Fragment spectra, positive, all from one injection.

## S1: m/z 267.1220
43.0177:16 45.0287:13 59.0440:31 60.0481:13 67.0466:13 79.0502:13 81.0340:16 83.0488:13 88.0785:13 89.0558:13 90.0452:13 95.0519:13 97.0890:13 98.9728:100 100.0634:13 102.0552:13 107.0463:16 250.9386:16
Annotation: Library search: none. Formula: undetermined. Small ions: 102.0552 C4H8NO2+, 43.0177 C2H3O+. Retention time: 0.4 min.

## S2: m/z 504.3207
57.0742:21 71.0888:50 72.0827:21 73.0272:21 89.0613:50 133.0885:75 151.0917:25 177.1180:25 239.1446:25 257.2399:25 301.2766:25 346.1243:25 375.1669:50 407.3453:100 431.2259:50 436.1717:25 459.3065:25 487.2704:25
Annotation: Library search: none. Formula: undetermined. Losses from the precursor: CH3NO to 459.3065. Small ions: 89.0613 C4H9O2+, 72.0827 C4H10N+. Retention time: 0.4 min.

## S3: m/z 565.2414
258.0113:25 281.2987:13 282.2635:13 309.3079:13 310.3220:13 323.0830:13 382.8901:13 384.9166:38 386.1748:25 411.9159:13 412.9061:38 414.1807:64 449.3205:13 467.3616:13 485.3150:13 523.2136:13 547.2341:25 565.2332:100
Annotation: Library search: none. Formula: undetermined. Losses from the precursor: H2O to 547.2341. Retention time: 0.5 min.

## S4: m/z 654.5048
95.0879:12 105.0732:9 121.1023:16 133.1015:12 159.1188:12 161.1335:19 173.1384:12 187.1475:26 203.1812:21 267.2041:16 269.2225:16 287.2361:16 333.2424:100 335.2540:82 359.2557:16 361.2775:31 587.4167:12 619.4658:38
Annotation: Likely formula C41H64O5 ([M+NH4]+, ion C41H68NO5+). Retention time: 0.5 min.

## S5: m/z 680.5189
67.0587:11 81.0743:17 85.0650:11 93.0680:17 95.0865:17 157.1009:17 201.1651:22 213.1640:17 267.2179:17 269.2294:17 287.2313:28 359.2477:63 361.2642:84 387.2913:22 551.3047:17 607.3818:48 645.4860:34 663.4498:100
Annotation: Best ion formula, uncertain: C43H70NO5+. Retention time: 0.5 min.
Assigned peaks: m/z 85.0650 C5H9O+; m/z 95.0865 C7H11+; m/z 157.1009 C12H13+; m/z 201.1651 C15H21+; m/z 213.1640 C16H21+; m/z 269.2294 C20H29+; m/z 387.2913 C25H39O3+

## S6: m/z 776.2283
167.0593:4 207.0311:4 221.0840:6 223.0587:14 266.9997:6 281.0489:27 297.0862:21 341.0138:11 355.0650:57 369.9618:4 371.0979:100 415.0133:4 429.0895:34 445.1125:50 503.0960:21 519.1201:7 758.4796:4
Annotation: Reads as siloxane background ion. This scan alone may not settle the call. Retention time: 0.5 min.

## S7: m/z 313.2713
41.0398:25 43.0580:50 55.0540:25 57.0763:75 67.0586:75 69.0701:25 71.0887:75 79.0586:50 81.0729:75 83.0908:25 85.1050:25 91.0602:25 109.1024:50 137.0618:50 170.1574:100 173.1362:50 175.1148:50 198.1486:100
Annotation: The ion is C19H37O3+. This scan alone may not settle the call. Some main peaks are unassigned, so the spectrum may be mixed. Retention time: 0.5 min.

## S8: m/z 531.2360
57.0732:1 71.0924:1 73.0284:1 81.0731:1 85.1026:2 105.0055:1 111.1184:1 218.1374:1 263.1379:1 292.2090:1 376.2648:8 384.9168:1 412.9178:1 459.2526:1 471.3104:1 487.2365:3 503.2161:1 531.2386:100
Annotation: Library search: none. Formula: undetermined. Small ions: 111.1184 C8H15+, 85.1026 C6H13+, 73.0284 C3H5O2+. Retention time: 0.5 min.

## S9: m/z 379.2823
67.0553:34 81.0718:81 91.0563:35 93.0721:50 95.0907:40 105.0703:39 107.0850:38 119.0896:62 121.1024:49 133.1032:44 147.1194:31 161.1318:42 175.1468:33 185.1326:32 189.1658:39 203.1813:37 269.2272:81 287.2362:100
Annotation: The ion is C23H39O4+. Likely class: Glycerolipids. Retention time: 0.6 min.
Assigned peaks: m/z 67.0553 C5H7+; m/z 81.0718 C6H9+; m/z 91.0563 C7H7+; m/z 93.0721 C7H9+; m/z 105.0703 C8H9+; m/z 107.0850 C8H11+; m/z 121.1024 C9H13+; m/z 133.1032 C10H13+; m/z 147.1194 C11H15+; m/z 185.1326 C14H17+; m/z 189.1658 C14H21+; m/z 203.1813 C15H23+; m/z 269.2272 C20H29+

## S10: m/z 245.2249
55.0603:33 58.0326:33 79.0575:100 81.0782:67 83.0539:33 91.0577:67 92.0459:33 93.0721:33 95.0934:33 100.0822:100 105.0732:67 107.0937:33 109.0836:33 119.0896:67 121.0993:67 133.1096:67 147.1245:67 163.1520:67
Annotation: Best ion formula, uncertain: C18H29+. This scan alone may not settle the call. Some main peaks are unassigned, so the spectrum may be mixed. Retention time: 0.6 min.

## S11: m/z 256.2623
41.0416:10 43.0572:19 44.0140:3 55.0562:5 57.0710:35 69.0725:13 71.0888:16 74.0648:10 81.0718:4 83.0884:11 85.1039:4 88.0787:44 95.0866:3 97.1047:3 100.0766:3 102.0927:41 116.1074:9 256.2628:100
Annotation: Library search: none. Formula: undetermined. Small ions: 57.0710 C4H9+, 55.0562 C4H7+. Retention time: 0.6 min.

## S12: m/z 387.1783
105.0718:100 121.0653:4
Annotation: Best ion formula, uncertain: C22H27O6+. Retention time: 0.6 min.
Structure candidates for C22H26O6 [M+H]+, most likely first: Cc1ccc(C2OC3COC(c4ccc(C)cc4)OC3C(C(O)CO)O2)cc1 (49%); something else (51%)
Assigned peaks: m/z 105.0718 C8H9+

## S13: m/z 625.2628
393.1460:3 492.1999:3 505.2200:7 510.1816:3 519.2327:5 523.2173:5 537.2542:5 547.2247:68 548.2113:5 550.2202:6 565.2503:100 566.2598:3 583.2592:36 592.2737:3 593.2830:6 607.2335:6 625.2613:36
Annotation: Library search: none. Formula: undetermined. Losses from the precursor: C2H2O to 583.2592, C2H4O2 to 565.2503, C6H6 to 547.2247. Retention time: 0.6 min.

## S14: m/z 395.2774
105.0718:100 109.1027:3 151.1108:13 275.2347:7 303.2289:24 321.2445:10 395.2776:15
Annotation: Best ion formula, uncertain: C23H39O5+. This ion alone may not settle the call. Retention time: 0.6 min.
Assigned peaks: m/z 105.0718 C8H9+; m/z 321.2445 C20H33O3+ (loss of C3H6O2)

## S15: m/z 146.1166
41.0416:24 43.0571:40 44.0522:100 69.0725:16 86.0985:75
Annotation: The ion is C7H16NO2+. Some main peaks are unassigned, so the spectrum may be mixed. Retention time: 0.6 min.

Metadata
Sample origin: Haliotis discus hannai
Mass spectrometer: ABI Sciex 5600 TripleTOF
Study design: Juvenile Pacific abalone were acclimated at 10 °C or 30 °C for 62 days, then exposed to acute 31 °C heat stress. Hepatopancreas metabolomes were compared before and after heat exposure to study metabolic adaptation to heat.
Run details: material: hepatopancreas; method: positive ion mode, HILIC; treatment: 31 °C acute heat for 3 hours; acclimation: 30 °C for 62 days; chromatography: HILIC; Acquity UPLC BEH Amide (100 x 2.1mm, 1.7µm)
Title: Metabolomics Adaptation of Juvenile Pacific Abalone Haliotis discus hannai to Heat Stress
